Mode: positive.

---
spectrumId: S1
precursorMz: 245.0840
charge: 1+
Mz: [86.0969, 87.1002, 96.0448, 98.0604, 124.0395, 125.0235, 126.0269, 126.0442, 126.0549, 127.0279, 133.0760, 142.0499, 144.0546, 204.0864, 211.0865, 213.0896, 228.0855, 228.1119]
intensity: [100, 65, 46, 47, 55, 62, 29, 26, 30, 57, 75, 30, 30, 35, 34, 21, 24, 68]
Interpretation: Fragments with one fitting formula: 133.0760 C8H9N2+, 125.0235 C6H5O3+. tR 478 s.

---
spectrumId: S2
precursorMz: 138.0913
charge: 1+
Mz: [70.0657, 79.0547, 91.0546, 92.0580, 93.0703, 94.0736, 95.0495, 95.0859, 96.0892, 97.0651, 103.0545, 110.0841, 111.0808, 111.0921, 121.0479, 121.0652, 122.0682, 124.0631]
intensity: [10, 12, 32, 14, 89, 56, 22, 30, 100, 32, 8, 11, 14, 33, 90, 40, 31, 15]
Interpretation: Composition C8H12NO+; not identified further. Some main peaks are unassigned, so the spectrum may be mixed. tR 479 s.

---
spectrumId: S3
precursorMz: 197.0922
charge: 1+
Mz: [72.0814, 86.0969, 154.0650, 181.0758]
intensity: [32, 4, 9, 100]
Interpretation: Composition C9H13N2O3+; not identified further. This ion alone may not settle the call. Some main peaks are unassigned, so the spectrum may be mixed. tR 474 s.

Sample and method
Study organism: Streptomyces
MS platform: Q Exactive
Medium: MYM
Extract: methanol
Genotype: wild type
Data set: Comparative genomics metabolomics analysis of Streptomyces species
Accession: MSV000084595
